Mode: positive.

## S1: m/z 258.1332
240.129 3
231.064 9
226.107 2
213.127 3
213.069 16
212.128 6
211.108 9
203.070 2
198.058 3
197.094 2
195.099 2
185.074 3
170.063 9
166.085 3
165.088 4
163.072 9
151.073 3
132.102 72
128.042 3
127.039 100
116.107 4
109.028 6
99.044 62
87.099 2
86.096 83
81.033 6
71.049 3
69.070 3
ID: Ion C12H20NO5+, likely [M+H]+ of C12H19NO5; structure open. Likely class: Carboxylic acids and derivatives. Confidence 0.84. Retention time: 3.3 min.
Peaks: 212.128: C11H18NO3+ loss of CH2O2; 132.102: C6H14NO2+ loss of C6H6O3; 127.039: C6H7O3+ loss of C6H13NO2; 116.107: C6H14NO+ loss of C6H6O4; 109.028: C6H5O2+ loss of C6H15NO3; 99.044: C5H7O2+ loss of C7H13NO3; 86.096: C5H12N+ loss of C7H8O5; 81.033: C5H5O+ loss of C7H15NO4

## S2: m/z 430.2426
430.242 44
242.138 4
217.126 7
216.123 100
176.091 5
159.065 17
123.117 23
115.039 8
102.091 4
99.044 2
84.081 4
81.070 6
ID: Likely COC(=O)CCC(=O)OCCN1C(C)(C)CC(OC(=O)CCC(=O)OC)CC1(C)C (C21H35NO8, [M+H]+). Likely class: Carboxylic acids and derivatives. Confidence 0.78. Retention time: 3.4 min.
Peaks: 430.242: C21H36NO8+ (precursor); 242.138: C12H20NO4+ loss of C9H16O4; 216.123: C10H18NO4+; 176.091: C7H14NO4+; 159.065: C7H11O4+; 123.117: C9H15+; 115.039: C5H7O3+; 102.091: C5H12NO+; 84.081: C5H10N+ tetrahydropyridinium (piperidine type); 81.070: C6H9+
Possible structures for C21H35NO8 [M+H]+ (probability): COC(=O)CCC(=O)OCCN1C(C)(C)CC(OC(=O)CCC(=O)OC)CC1(C)C: 78%; other: 22%

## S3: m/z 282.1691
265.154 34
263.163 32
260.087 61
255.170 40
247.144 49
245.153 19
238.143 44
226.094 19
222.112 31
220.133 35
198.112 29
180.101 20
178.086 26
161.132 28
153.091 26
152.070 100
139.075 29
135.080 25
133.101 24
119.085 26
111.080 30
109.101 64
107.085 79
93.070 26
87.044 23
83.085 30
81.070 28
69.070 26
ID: Tentative composition C15H24NO4+. Confidence 0.76. Retention time: 3.4 min.
Peaks: 238.143: C13H20NO3+ loss of C2H4O; 222.112: C12H16NO3+ loss of C3H8O; 220.133: C13H18NO2+ loss of C2H6O2; 198.112: C10H16NO3+ loss of C5H8O; 180.101: C10H14NO2+ loss of C5H10O2; 178.086: C10H12NO2+ loss of C5H12O2; 161.132: C12H17+ loss of C3H7NO4; 153.091: C9H13O2+ loss of C6H11NO2; 152.070: C8H10NO2+ loss of C7H14O2; 139.075: C8H11O2+ loss of C7H13NO2; 135.080: C9H11O+ loss of C6H13NO3; 133.101: C10H13+ loss of C5H11NO4; 119.085: C9H11+ loss of C6H13NO4; 111.080: C7H11O+ loss of C8H13NO3; 109.101: C8H13+ loss of C7H11NO4; 107.085: C8H11+ loss of C7H13NO4; 93.070: C7H9+ loss of C8H15NO4; 87.044: C4H7O2+ loss of C11H17NO2; 83.085: C6H11+ loss of C9H13NO4; 81.070: C6H9+; 69.070: C5H9+

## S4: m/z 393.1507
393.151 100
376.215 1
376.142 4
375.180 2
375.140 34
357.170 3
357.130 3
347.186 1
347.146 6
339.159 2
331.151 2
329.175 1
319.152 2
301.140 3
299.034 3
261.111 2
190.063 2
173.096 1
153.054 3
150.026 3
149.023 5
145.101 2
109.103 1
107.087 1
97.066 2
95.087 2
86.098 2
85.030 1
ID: Ion C18H26NaO8+, likely [M+Na]+ of C18H26O8; structure open. Confidence 0.88. Retention time: 3.4 min.
Peaks: 393.151: C18H26NaO8+ (precursor); 375.140: C18H24NaO7+ loss of H2O; 347.146: C17H24NaO6+ loss of CH2O2; 331.151: C17H24NaO5+ loss of CH2O3; 319.152: C16H24NaO5+ loss of C2H2O3; 301.140: C16H22NaO4+ loss of C2H4O4; 261.111: C15H17O4+ loss of C3H9NaO4; 153.054: C8H9O3+; 149.023: C8H5O3+; 145.101: C11H13+

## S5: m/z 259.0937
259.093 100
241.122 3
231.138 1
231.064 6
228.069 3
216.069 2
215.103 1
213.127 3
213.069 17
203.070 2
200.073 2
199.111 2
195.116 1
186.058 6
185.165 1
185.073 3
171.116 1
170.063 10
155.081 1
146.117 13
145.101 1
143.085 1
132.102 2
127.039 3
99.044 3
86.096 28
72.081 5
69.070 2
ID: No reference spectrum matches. Formula: undetermined. Small ions: 132.102 C6H14NO2+, 127.039 C6H7O3+, 99.044 C5H7O2+, 86.096 C5H12N+, 72.081 C4H10N+, 69.070 C5H9+. Retention time: 3.3 min.

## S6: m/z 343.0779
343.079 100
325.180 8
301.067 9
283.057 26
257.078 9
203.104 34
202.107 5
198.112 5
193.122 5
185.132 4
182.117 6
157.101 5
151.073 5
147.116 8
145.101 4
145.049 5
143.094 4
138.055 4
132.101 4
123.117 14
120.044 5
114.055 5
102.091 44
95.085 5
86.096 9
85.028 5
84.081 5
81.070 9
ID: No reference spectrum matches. Formula: undetermined. Mass differences fit C2H2O to 301.067, C2H4O2 to 283.057, C3H2O3 to 257.078. Small ions: 157.101 C12H13+, 145.101 C11H13+, 145.049 C6H9O4+, 138.055 C7H8NO2+, 132.101 C6H14NO2+, 123.117 C9H15+, 114.055 C5H8NO2+, 102.091 C5H12NO+, 95.085 C7H11+, 86.096 C5H12N+, 85.028 C4H5O2+, 84.081 C5H10N+, 81.070 C6H9+. Retention time: 3.4 min.

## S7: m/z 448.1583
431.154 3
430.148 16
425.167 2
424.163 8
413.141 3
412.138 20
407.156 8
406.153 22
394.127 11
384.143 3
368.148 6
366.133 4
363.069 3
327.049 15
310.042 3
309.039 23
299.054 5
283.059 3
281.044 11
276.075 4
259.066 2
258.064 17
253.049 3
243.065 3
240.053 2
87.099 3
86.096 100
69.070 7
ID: Tentative composition C22H26NO9+. A better scan would help confirm this. Confidence 0.72. Retention time: 3.4 min.
Peaks: 430.148: C22H24NO8+ loss of H2O; 412.138: C22H22NO7+ loss of 2 H2O; 394.127: C22H20NO6+ loss of 3 H2O; 368.148: C21H22NO5+ loss of CH4O4; 366.133: C21H20NO5+ loss of CH6O4; 299.054: C16H11O6+ loss of C6H15NO3; 69.070: C5H9+

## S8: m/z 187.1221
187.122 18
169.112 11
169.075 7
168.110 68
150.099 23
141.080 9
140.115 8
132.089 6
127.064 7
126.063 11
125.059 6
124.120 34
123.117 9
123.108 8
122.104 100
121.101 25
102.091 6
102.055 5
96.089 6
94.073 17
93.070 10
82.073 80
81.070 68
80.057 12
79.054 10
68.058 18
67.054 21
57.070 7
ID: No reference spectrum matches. Formula: undetermined. Small ions: 123.117 C9H15+, 93.070 C7H9+, 81.070 C6H9+, 79.054 C6H7+, 67.054 C5H7+, 57.070 C4H9+. Retention time: 3.3 min.

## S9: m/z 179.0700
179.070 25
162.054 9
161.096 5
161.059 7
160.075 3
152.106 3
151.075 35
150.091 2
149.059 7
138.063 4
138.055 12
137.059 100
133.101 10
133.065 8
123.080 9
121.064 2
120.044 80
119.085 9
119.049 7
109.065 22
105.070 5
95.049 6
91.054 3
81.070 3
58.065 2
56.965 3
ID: Ion C10H11O3+, likely [M+H]+ of C10H10O3; structure open. Confidence 0.87. Retention time: 3.4 min.
Peaks: 179.070: C10H11O3+ (precursor); 161.059: C10H9O2+ loss of H2O; 151.075: C9H11O2+ loss of CO; 149.059: C9H9O2+ loss of CH2O; 137.059: C8H9O2+ loss of C2H2O; 133.065: C9H9O+ loss of CH2O2; 123.080: C8H11O+ loss of C2O2; 119.049: C8H7O+ loss of C2H4O2; 109.065: C7H9O+ loss of C3H2O2; 105.070: C8H9+ loss of C2H2O3; 95.049: C6H7O+ loss of C4H4O2

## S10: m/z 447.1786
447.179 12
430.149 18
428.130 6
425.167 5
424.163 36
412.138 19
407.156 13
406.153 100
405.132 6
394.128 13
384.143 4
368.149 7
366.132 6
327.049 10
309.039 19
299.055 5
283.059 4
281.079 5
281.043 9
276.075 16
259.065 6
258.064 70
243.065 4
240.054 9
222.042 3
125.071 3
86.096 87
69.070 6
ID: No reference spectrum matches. Formula candidates: C19H31N2O8S+ 0.48; C22H28ClN4O4+ 0.17. Small ions: 86.096 C5H12N+, 69.070 C5H9+. Retention time: 3.3 min.

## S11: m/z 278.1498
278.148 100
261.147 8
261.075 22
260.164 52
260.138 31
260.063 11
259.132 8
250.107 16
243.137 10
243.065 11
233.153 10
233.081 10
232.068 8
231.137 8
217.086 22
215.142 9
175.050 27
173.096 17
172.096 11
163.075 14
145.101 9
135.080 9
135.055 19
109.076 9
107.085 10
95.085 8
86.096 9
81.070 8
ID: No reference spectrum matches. Formula: undetermined. Mass differences fit H2O to 260.138. Small ions: 172.096 C8H14NO3+, 145.101 C11H13+, 135.080 C9H11O+, 109.076 C6H9N2+, 107.085 C8H11+, 95.085 C7H11+, 86.096 C5H12N+, 81.070 C6H9+. Retention time: 3.4 min.

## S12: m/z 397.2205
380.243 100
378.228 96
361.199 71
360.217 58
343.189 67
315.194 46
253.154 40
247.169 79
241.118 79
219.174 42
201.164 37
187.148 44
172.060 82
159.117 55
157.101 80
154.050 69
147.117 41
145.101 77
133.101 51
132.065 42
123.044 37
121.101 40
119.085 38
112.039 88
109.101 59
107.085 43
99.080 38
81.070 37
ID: Tentative composition C21H33O7+. A better scan would help confirm this. Confidence 0.82. Retention time: 3.4 min.
Peaks: 343.189: C21H27O4+ loss of 3 H2O; 315.194: C20H27O3+ loss of CH6O4; 247.169: C16H23O2+ loss of C5H10O5; 219.174: C15H23O+ loss of C6H10O6; 201.164: C15H21+ loss of C6H12O7; 187.148: C14H19+; 159.117: C12H15+; 157.101: C12H13+; 147.117: C11H15+; 145.101: C11H13+; 133.101: C10H13+; 123.044: C7H7O2+; 119.085: C9H11+; 109.101: C8H13+; 107.085: C8H11+; 99.080: C6H11O+; 81.070: C6H9+

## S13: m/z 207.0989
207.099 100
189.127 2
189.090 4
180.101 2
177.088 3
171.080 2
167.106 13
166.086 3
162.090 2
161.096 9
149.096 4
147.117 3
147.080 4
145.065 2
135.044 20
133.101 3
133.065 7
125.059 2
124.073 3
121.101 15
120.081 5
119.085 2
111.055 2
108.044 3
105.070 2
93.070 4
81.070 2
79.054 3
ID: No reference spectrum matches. Formula candidates: C10H16NaO3+ 0.08. Mass differences fit CH2O to 177.088. Small ions: 125.059 C7H9O2+, 93.070 C7H9+, 81.070 C6H9+, 79.054 C6H7+. Retention time: 3.3 min.

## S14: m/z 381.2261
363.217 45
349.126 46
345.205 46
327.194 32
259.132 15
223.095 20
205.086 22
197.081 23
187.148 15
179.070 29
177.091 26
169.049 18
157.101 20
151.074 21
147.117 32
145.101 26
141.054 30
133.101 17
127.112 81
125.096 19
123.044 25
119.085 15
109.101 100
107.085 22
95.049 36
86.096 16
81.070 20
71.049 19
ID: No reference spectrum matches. Formula: undetermined. Mass differences fit H2O to 363.217, 2 H2O to 345.205, 3 H2O to 327.194. Small ions: 169.049 C8H9O4+, 157.101 C12H13+, 147.117 C11H15+, 145.101 C11H13+, 141.054 C7H9O3+, 133.101 C10H13+, 127.112 C8H15O+, 125.096 C8H13O+, 123.044 C7H7O2+, 119.085 C9H11+, 109.101 C8H13+, 107.085 C8H11+, 95.049 C6H7O+, 86.096 C5H12N+, 81.070 C6H9+, 71.049 C4H7O+. Retention time: 3.4 min.

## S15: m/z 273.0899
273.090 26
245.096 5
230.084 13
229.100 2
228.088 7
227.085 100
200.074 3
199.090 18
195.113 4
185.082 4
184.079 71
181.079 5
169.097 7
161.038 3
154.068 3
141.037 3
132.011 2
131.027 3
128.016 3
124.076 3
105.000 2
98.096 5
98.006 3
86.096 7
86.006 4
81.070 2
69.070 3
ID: Ion C11H17N2O4S+, likely [M+H]+ of C11H16N2O4S; structure open. Likely class: Carboxylic acids and derivatives. Confidence 0.75. Retention time: 3.4 min.
Peaks: 273.090: C11H17N2O4S+ (precursor); 230.084: C10H16NO3S+ loss of HNCO; 227.085: C10H15N2O2S+ loss of CH2O2; 199.090: C9H15N2OS+ loss of C2H2O3; 195.113: C10H15N2O2+ loss of CH2O2S; 184.079: C9H14NOS+ loss of C2H3NO3; 181.079: C9H13N2S+ loss of C2H4O4; 169.097: C8H13N2O2+ loss of C3H4O2S; 98.096: C6H12N+ loss of C5H5NO4S; 86.096: C5H12N+ loss of C6H5NO4S; 86.006: C3H4NS+ loss of C8H13NO4

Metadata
Organism or sample type: Alternaria
Mass spectrometer: Q Exactive
Study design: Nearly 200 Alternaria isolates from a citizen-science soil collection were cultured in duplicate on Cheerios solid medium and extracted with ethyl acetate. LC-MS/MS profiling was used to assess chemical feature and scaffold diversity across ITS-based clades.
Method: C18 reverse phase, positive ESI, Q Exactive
Material: fungal culture extract
Time: 3 weeks
Extract: ethyl acetate
Data set: Chemical and Genetic Fungal Diversity
Repository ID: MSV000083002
